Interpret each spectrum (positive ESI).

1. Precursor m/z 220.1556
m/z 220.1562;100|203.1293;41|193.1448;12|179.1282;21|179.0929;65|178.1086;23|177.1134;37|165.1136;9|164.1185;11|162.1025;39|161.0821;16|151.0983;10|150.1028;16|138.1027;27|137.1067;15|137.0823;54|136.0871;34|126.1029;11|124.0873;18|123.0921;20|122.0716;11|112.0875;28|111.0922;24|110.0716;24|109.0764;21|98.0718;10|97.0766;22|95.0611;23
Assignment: Ion formula probably C11H18N5+. RT 11.1 min.

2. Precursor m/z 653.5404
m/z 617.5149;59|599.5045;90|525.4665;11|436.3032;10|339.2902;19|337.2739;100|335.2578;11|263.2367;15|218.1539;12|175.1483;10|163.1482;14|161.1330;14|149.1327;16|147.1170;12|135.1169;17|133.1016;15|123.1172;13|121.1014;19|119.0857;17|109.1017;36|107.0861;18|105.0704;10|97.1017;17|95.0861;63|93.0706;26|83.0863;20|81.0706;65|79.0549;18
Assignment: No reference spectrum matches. No formula scored well. Low-mass fragments fit 109.1017 C8H13+, 95.0861 C7H11+, 81.0706 C6H9+. RT 11.0 min.

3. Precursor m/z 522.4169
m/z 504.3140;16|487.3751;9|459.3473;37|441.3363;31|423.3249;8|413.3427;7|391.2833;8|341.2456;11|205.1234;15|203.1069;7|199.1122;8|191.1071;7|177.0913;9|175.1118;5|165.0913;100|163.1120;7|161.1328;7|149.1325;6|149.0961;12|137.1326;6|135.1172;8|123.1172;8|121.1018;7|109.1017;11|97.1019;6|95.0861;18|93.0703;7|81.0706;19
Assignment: Ion C31H56NO5+, likely [M+NH4]+ of C31H52O5; structure open. Class: Prenol lipids. This scan alone may not settle the call. RT 10.7 min.

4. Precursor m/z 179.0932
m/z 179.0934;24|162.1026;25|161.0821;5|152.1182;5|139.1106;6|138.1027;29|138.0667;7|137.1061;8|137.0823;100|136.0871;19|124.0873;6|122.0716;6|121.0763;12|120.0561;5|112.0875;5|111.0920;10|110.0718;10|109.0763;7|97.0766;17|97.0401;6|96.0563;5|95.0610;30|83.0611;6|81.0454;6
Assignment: Ion C8H11N4O+, likely [M+H]+ of C8H10N4O; structure open. RT 11.0 min.

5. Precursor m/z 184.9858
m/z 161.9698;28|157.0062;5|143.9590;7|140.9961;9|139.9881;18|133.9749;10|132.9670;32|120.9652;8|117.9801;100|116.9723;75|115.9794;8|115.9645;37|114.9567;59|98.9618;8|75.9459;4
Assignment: Likely inorganic or metal-containing ion. RT 11.0 min.

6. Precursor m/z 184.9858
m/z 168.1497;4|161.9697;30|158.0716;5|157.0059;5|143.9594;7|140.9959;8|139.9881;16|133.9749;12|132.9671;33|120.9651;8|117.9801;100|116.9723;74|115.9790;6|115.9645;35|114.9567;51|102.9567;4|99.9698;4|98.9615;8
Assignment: Likely inorganic or metal-containing ion. RT 11.2 min.

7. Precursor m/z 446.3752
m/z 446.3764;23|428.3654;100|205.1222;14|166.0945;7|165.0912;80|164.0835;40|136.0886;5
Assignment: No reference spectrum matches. Formula candidates: C27H48N3O2+ 0.50; C25H53NO3P+ 0.15. Top candidate: [M+H]+ of C27H47N3O2. Losses from the precursor: H2O to 428.3654. RT 11.1 min.

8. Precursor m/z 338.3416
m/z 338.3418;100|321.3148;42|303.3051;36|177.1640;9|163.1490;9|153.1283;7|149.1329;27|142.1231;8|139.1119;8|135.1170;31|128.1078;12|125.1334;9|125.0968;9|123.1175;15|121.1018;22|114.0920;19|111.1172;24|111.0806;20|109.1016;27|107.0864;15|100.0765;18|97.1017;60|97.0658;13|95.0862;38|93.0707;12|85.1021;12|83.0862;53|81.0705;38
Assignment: Fragment formulas: 321.3148 C22H41O+, 97.1017 C7H13+, 83.0862 C6H11+. Ion C22H44NO+, likely [M+H]+ of C22H43NO; structure open. Class: Fatty Acyls. RT 11.3 min.

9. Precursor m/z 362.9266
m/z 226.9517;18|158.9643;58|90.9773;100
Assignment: Likely inorganic or metal-containing ion. RT 11.3 min.

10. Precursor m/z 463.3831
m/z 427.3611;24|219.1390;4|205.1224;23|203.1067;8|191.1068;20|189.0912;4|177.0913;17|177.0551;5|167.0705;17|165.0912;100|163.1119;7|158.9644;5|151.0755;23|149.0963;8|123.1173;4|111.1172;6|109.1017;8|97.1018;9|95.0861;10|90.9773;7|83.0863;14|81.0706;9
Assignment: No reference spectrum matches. Formula candidates: C26H55O4S+ 0.15. Low-mass fragments fit 97.1018 C7H13+, 95.0861 C7H11+, 83.0863 C6H11+. RT 10.6 min.

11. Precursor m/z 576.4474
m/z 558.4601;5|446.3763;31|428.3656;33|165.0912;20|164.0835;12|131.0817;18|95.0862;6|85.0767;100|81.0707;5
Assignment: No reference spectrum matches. No formula scored well. Low-mass fragments fit 131.0817 C5H11N2O2+, 95.0862 C7H11+, 85.0767 C4H9N2+. RT 10.9 min.

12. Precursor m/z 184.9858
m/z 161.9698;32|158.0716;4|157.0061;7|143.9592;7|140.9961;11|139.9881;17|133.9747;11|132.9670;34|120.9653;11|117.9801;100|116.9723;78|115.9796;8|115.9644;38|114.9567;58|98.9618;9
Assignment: Likely inorganic or metal-containing ion. RT 11.1 min.

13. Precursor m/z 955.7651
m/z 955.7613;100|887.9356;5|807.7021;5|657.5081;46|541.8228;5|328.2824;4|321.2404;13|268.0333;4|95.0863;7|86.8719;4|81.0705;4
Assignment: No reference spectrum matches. No formula scored well. Low-mass fragments fit 95.0863 C7H11+, 81.0705 C6H9+. RT 10.6 min.

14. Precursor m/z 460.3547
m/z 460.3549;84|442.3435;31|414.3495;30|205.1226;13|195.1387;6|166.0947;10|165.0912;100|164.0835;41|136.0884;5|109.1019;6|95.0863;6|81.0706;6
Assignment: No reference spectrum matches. Formula candidates: C27H46N3O3+ 0.22. Losses from the precursor: CH2O2 to 414.3495. Low-mass fragments fit 109.1019 C8H13+, 95.0863 C7H11+, 81.0706 C6H9+. RT 10.8 min.

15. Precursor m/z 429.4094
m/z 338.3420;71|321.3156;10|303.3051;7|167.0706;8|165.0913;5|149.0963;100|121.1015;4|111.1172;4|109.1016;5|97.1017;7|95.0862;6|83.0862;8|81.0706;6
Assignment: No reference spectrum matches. No formula scored well. Low-mass fragments fit 149.0963 C10H13O+, 97.1017 C7H13+, 83.0862 C6H11+. RT 10.7 min.

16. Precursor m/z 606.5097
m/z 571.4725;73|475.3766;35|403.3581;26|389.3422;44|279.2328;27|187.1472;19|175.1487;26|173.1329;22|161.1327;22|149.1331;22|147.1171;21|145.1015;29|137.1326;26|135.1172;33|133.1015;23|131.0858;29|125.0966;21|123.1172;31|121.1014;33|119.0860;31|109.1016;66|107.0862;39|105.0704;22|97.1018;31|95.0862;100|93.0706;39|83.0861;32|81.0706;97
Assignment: Ion C37H68NO5+, likely [M+NH4]+ of C37H64O5; structure open. RT 11.3 min.

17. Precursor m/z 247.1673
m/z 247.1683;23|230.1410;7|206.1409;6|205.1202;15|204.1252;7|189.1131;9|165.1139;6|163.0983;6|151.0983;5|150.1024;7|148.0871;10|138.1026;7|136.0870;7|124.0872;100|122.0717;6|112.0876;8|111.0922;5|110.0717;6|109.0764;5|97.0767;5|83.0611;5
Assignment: Assigned ions: 205.1202 C9H13N6+, 148.0871 C8H10N3+, 124.0872 C6H10N3+. Ion formula probably C12H19N6+. RT 11.3 min.

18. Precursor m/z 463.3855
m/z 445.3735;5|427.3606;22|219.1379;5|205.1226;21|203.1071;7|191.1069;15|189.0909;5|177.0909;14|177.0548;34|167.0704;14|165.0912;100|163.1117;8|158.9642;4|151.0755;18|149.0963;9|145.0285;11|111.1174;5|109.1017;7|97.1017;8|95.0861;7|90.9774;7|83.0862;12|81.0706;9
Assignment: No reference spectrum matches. No formula scored well. Low-mass fragments fit 149.0963 C10H13O+, 83.0862 C6H11+, 81.0706 C6H9+. RT 10.6 min.

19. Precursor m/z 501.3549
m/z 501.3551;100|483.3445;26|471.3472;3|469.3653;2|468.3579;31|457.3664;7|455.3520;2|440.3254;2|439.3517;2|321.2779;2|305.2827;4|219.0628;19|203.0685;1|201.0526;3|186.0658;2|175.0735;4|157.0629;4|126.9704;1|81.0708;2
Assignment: Ion C29H50NaO5+, likely [M+Na]+ of C29H50O5; structure open. RT 10.6 min.
Ranked candidates for C29H50O5 [M+Na]+: CC1=C(C)C2(OO)OC(C)(CCCC(C)CCCC(C)CCCC(C)C)CCC23OC3(C)C1=O (0.30); CC1=C2CCC(C)(CCCC(C)CCCC(C)CCCC(C)C)OC2(OO)C2(C)OC2(C)C1=O (0.16); CCCCCCCCCCCCCCCCC1(C)CCC23OC2(C)C(=O)C(C)=C(C)C3(OO)O1 (0.05); CC1=C(C)C2(OO)OC(C)(CCCC(C)CCCC(C)CCCC(C)CO)CCC2=C(C)C1=O (in silico) (0.03); something else (0.46)

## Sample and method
Source: Mus musculus
MS platform: Q Exactive
Preparation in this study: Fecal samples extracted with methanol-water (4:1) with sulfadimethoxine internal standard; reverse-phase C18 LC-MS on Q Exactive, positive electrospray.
Treatment: normal chow diet (control)
Material: feces
Method: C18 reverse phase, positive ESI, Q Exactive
Extract: methanol-water (4:1)
Health: healthy
Time: day 75
Data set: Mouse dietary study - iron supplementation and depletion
